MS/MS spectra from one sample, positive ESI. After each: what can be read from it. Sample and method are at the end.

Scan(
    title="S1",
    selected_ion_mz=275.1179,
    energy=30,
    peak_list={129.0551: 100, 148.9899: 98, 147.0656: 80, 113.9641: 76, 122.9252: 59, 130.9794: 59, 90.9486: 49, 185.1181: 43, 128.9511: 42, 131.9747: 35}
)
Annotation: Probably not a sample metabolite as such: iron adduct ion, FeC11H25NO3+. Estimated probability 0.91. Retention time: 1480 s.

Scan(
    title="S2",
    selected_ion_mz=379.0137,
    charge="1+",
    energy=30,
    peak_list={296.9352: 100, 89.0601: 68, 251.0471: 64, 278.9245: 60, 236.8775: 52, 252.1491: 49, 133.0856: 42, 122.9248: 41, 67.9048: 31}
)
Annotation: Likely inorganic or metal-containing ion. This scan alone may not settle the call. Estimated probability 0.78. Retention time: 1488 s.

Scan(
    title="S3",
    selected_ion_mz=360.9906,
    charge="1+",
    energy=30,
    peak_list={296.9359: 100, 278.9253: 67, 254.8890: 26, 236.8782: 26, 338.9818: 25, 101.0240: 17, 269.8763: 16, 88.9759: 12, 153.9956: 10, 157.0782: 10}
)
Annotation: Likely inorganic or metal-containing ion. Estimated probability 0.80. Retention time: 1491 s.

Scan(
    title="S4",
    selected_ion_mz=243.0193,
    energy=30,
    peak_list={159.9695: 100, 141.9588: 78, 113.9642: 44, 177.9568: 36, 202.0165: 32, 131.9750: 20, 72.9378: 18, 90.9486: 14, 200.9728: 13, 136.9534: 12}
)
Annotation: Likely inorganic or metal-containing ion. Estimated probability 0.80. The spectrum may be mixed. Retention time: 1495 s.

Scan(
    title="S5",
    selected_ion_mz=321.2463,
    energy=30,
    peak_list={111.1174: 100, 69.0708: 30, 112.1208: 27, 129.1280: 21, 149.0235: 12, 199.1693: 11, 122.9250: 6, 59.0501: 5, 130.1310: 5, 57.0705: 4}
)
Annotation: Ion C16H34NO5+, likely [M+NH4]+ of C16H30O5; structure open. What was isolated is the M+1 isotope of that ion. Estimated probability 0.88. The spectrum may be mixed. Retention time: 1495 s.

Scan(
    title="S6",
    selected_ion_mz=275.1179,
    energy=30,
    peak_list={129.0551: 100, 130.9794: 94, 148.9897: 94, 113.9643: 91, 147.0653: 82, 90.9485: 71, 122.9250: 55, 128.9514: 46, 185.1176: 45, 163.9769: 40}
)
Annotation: Probably not a sample metabolite as such: iron adduct ion, FeC11H25NO3+. Estimated probability 0.91. Retention time: 1497 s.

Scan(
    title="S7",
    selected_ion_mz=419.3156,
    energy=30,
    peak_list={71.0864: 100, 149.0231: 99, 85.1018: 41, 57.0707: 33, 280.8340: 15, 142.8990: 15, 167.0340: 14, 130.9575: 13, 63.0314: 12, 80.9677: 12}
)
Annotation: Ion C26H43O4+, likely [M+H]+ of C26H42O4; structure open. Likely class: Benzene and substituted derivatives. Estimated probability 0.96. Retention time: 1501 s.
Possible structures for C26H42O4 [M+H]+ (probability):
  Diisononyl phthalate, CC(C)CCCCCCOC(=O)c1ccccc1C(=O)OCCCCCCC(C)C (0.30)
  Bis(3,5,5-trimethylhexyl) phthalate, CC(CCOC(=O)c1ccccc1C(=O)OCCC(C)CC(C)(C)C)CC(C)(C)C (0.05)
  bis(2,4-dimethylheptyl) benzene-1,2-dicarboxylate, CCCC(C)CC(C)COC(=O)c1ccccc1C(=O)OCC(C)CC(C)CCC (0.03)
  not listed (0.62)
Fragment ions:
  57.0707 C4H9+
  71.0864 C5H11+
  85.1018 C6H13+
  149.0231 C8H5O3+
  167.0340 C8H7O4+

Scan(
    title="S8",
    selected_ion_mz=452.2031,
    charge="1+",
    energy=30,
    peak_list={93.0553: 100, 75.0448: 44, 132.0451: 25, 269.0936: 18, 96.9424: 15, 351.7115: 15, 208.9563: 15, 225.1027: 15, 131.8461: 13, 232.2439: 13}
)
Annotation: Ion C21H30N3O8+, likely [M+NH4]+ of C21H26N2O8; structure open. This scan alone may not settle the call. Estimated probability 0.88. Retention time: 1502 s.
Possible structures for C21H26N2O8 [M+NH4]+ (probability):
  O=C(Nc1ccc(Cc2ccc(NC(=O)OCC(O)CO)cc2)cc1)OCC(O)CO (in silico) (0.17)
  O=C(Nc1ccc(Cc2ccc(NC(=O)OC(CO)CO)cc2)cc1)OC(CO)CO (0.05)
  not listed (0.78)
Fragment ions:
  75.0448 C3H7O2+
  93.0553 C3H9O3+
  132.0451 C8H6NO+
  225.1027 C14H13N2O+

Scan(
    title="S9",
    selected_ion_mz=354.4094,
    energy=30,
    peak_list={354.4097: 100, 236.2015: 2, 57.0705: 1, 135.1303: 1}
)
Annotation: Ion formula probably C24H52N+. Retention time: 1509 s.

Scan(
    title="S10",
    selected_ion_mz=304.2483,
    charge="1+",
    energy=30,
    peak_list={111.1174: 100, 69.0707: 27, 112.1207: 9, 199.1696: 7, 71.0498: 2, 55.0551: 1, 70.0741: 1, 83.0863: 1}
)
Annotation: Likely 2,2,4-Trimethyl-1,3-pentadienol diisobutyrate, CC(C)C(=O)OCC(C)(C)C(OC(=O)C(C)C)C(C)C (C16H30O4, [M+NH4]+). Likely class: Carboxylic acids and derivatives. Estimated probability 0.87. Retention time: 1511 s.
Possible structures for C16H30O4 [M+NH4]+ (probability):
  2,2,4-Trimethyl-1,3-pentadienol diisobutyrate, CC(C)C(=O)OCC(C)(C)C(OC(=O)C(C)C)C(C)C (0.87)
  (3-butanoyloxy-2,2,4-trimethylpentyl) butanoate, CCCC(=O)OCC(C)(C)C(OC(=O)CCC)C(C)C (0.04)
  not listed (0.09)
Fragment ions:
  69.0707 C5H9+
  111.1174 C8H15+ loss of C8H19NO4
  199.1696 C12H23O2+ loss of C4H11NO2

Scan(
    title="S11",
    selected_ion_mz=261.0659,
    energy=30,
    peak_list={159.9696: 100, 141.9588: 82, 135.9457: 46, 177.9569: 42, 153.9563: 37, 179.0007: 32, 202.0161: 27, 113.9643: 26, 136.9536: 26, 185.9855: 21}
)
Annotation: Probably not a sample metabolite as such: iron adduct ion, FeC9H19NO4+. Estimated probability 0.83. Retention time: 1511 s.

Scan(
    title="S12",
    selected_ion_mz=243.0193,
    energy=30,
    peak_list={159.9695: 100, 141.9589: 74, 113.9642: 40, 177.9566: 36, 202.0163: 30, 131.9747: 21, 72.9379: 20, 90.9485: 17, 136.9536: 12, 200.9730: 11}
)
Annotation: Likely inorganic or metal-containing ion. Estimated probability 0.80. Retention time: 1513 s.

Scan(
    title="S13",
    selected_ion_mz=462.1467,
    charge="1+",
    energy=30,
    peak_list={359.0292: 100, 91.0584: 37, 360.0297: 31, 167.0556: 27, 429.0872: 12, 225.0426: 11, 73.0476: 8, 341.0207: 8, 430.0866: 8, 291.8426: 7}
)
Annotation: Likely siloxane background ion. Estimated probability 0.95. Retention time: 1515 s.

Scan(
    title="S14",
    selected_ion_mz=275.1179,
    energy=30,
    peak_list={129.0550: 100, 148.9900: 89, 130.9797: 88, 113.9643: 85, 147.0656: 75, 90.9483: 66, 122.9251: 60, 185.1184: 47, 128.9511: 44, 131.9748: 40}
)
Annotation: Probably not a sample metabolite as such: iron adduct ion, FeC11H25NO3+. Estimated probability 0.91. Retention time: 1515 s.

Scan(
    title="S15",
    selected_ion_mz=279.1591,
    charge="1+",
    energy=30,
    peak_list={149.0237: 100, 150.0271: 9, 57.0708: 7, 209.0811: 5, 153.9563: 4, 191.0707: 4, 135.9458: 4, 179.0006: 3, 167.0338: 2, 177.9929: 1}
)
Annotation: Tentatively Dibutyl phthalate, CCCCOC(=O)c1ccccc1C(=O)OCCCC or a related isomer (C16H22O4, [M+H]+). Likely class: Benzene and substituted derivatives. Estimated probability 0.54. Retention time: 1516 s.
Possible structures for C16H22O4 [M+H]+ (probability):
  Dibutyl phthalate, CCCCOC(=O)c1ccccc1C(=O)OCCCC (0.54)
  Diisobutyl phthalate, CC(C)COC(=O)c1ccccc1C(=O)OCC(C)C (0.11)
  not listed (0.35)
Fragment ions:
  57.0708 C4H9+
  149.0237 C8H5O3+ loss of C8H18O
  209.0811 C11H13O4+ loss of C5H10

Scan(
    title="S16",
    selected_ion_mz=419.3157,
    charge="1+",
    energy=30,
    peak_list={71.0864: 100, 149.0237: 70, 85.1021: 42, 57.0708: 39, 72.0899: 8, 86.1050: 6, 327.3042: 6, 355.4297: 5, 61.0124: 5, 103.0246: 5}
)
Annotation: Ion C26H43O4+, likely [M+H]+ of C26H42O4; structure open. Likely class: Benzene and substituted derivatives. Estimated probability 0.97. Retention time: 1518 s.
Possible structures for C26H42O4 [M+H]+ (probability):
  Diisononyl phthalate, CC(C)CCCCCCOC(=O)c1ccccc1C(=O)OCCCCCCC(C)C (0.30)
  Bis(3,5,5-trimethylhexyl) phthalate, CC(CCOC(=O)c1ccccc1C(=O)OCCC(C)CC(C)(C)C)CC(C)(C)C (0.05)
  bis(2,4-dimethylheptyl) benzene-1,2-dicarboxylate, CCCC(C)CC(C)COC(=O)c1ccccc1C(=O)OCC(C)CC(C)CCC (0.03)
  not listed (0.62)
Fragment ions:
  57.0708 C4H9+
  71.0864 C5H11+
  85.1021 C6H13+
  149.0237 C8H5O3+

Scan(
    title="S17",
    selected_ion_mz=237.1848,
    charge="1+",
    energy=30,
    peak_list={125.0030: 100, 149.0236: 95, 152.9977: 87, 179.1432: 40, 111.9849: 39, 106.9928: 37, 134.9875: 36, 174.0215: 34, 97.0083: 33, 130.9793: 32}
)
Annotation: Ion formula probably C15H25O2+. This spectrum alone may not be enough to confirm it. Some main peaks are unassigned, so the spectrum may be mixed. The spectrum may be mixed. Retention time: 1519 s.

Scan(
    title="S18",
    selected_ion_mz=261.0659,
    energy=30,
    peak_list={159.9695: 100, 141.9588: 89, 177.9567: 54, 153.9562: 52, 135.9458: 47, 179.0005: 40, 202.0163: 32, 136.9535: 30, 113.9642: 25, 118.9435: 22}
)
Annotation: Probably not a sample metabolite as such: iron adduct ion, FeC9H19NO4+. Estimated probability 0.83. Retention time: 1528 s.

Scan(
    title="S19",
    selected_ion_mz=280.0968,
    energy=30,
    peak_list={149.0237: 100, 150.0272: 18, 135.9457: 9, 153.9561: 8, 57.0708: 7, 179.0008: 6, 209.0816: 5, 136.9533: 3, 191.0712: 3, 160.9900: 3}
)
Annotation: Ranked ion formulas (unconfirmed): C17H14NO3+ 0.60. If right, neutral C17H13NO3, [M+H]+. The spectrum may be mixed. Retention time: 1528 s.

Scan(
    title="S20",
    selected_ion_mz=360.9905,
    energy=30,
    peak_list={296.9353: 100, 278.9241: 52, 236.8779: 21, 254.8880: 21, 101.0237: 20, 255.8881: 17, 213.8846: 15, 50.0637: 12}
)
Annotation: Likely inorganic or metal-containing ion. Estimated probability 0.80. Retention time: 1528 s.

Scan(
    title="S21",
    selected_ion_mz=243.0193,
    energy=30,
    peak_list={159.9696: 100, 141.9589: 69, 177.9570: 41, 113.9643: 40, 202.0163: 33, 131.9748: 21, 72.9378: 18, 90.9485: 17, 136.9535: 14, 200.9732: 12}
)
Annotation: Likely inorganic or metal-containing ion. Estimated probability 0.80. Retention time: 1530 s.

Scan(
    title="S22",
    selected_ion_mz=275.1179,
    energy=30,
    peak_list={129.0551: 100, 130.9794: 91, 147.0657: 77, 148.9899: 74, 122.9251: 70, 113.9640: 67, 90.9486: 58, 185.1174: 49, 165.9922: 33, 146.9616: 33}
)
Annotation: Probably not a sample metabolite as such: iron adduct ion, FeC11H25NO3+. Estimated probability 0.91. Retention time: 1531 s.

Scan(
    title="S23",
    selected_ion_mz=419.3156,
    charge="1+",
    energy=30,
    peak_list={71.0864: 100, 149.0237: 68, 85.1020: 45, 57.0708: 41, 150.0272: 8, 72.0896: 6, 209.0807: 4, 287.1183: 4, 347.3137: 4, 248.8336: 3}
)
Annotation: Ion C26H43O4+, likely [M+H]+ of C26H42O4; structure open. Likely class: Benzene and substituted derivatives. Estimated probability 0.98. Retention time: 1535 s.
Possible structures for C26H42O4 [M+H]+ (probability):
  Diisononyl phthalate, CC(C)CCCCCCOC(=O)c1ccccc1C(=O)OCCCCCCC(C)C (0.30)
  Bis(3,5,5-trimethylhexyl) phthalate, CC(CCOC(=O)c1ccccc1C(=O)OCCC(C)CC(C)(C)C)CC(C)(C)C (0.05)
  bis(2,4-dimethylheptyl) benzene-1,2-dicarboxylate, CCCC(C)CC(C)COC(=O)c1ccccc1C(=O)OCC(C)CC(C)CCC (0.03)
  not listed (0.62)
Fragment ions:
  57.0708 C4H9+
  71.0864 C5H11+
  85.1020 C6H13+
  149.0237 C8H5O3+
  209.0807 C11H13O4+

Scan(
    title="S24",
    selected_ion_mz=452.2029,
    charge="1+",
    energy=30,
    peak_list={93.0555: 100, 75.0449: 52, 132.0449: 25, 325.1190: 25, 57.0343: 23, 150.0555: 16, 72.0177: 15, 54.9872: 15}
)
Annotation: Ion C21H30N3O8+, likely [M+NH4]+ of C21H26N2O8; structure open. This scan alone may not settle the call. Estimated probability 0.88. Retention time: 1541 s.
Possible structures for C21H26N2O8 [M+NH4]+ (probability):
  O=C(Nc1ccc(Cc2ccc(NC(=O)OCC(O)CO)cc2)cc1)OCC(O)CO (in silico) (0.17)
  O=C(Nc1ccc(Cc2ccc(NC(=O)OC(CO)CO)cc2)cc1)OC(CO)CO (0.05)
  not listed (0.78)
Fragment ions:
  57.0343 C3H5O+
  75.0449 C3H7O2+
  93.0555 C3H9O3+
  132.0449 C8H6NO+
  150.0555 C8H8NO2+
  325.1190 C18H17N2O4+ loss of C3H13NO4

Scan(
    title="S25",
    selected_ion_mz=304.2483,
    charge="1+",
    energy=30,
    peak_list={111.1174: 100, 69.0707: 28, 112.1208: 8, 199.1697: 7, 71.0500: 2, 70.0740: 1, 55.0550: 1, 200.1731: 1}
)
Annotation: Likely 2,2,4-Trimethyl-1,3-pentadienol diisobutyrate, CC(C)C(=O)OCC(C)(C)C(OC(=O)C(C)C)C(C)C (C16H30O4, [M+NH4]+). Likely class: Carboxylic acids and derivatives. Estimated probability 0.87. Retention time: 1546 s.
Possible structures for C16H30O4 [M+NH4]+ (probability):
  2,2,4-Trimethyl-1,3-pentadienol diisobutyrate, CC(C)C(=O)OCC(C)(C)C(OC(=O)C(C)C)C(C)C (0.87)
  (3-butanoyloxy-2,2,4-trimethylpentyl) butanoate, CCCC(=O)OCC(C)(C)C(OC(=O)CCC)C(C)C (0.04)
  not listed (0.09)
Fragment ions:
  69.0707 C5H9+
  111.1174 C8H15+ loss of C8H19NO4
  199.1697 C12H23O2+ loss of C4H11NO2

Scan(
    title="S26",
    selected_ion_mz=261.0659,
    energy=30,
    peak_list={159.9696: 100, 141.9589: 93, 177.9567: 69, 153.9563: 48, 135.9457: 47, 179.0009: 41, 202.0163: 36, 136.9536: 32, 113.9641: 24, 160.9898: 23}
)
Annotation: Probably not a sample metabolite as such: iron adduct ion, FeC9H19NO4+. Estimated probability 0.83. Retention time: 1546 s.

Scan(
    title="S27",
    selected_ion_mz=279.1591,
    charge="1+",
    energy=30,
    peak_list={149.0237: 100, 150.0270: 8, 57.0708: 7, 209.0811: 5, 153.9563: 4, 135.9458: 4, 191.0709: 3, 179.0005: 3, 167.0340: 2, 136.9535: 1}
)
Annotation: Tentatively Dibutyl phthalate, CCCCOC(=O)c1ccccc1C(=O)OCCCC or a related isomer (C16H22O4, [M+H]+). Likely class: Benzene and substituted derivatives. Estimated probability 0.55. Retention time: 1550 s.
Possible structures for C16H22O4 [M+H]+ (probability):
  Dibutyl phthalate, CCCCOC(=O)c1ccccc1C(=O)OCCCC (0.55)
  Diisobutyl phthalate, CC(C)COC(=O)c1ccccc1C(=O)OCC(C)C (0.11)
  not listed (0.34)
Fragment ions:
  57.0708 C4H9+
  149.0237 C8H5O3+ loss of C8H18O
  209.0811 C11H13O4+ loss of C5H10

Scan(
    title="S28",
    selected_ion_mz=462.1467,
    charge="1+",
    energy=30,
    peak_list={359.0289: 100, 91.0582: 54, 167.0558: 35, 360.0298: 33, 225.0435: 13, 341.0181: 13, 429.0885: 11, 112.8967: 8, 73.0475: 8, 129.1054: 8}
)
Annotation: Likely siloxane background ion. Estimated probability 0.95. Retention time: 1550 s.

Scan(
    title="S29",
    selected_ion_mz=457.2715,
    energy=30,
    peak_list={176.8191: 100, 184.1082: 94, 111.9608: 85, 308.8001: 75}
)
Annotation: The ion is C26H42KO4+. Another ion of the same compound would help confirm this. Retention time: 1552 s.

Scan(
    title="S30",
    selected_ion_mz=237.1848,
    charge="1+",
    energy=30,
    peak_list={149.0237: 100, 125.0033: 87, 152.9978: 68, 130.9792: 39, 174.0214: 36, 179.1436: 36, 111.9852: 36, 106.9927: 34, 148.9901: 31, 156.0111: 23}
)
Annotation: The ion is C15H25O2+. This scan alone may not settle the call. Some main peaks are unassigned, so the spectrum may be mixed. The spectrum may be mixed. Retention time: 1555 s.

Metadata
Organism listed for the study: Reticulitermes speratus
Mass spectrometer: Q Exactive
Sample metadata: tissue: Queen food; isolate: QF_MT548; organism: Reticulitermes speratus
